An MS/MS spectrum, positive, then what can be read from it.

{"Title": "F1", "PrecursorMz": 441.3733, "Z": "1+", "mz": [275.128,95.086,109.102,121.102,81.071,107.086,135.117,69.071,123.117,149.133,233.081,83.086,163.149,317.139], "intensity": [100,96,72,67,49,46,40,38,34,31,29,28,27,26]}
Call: By mass alone: 163.149 C12H19+, 149.133 C11H17+, 135.117 C10H15+, 123.117 C9H15+, 121.102 C9H13+, 109.102 C8H13+, 107.086 C8H11+, 95.086 C7H11+. Observed at 7.8 min.

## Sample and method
Sample origin: Euphorbiaceae
Instrument: Q-Exactive Plus
Preparation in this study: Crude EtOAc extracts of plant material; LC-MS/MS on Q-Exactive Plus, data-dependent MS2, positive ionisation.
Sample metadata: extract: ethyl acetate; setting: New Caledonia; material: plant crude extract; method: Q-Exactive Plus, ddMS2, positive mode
Project: New Caledonian Euphorbiaceae part2
Repository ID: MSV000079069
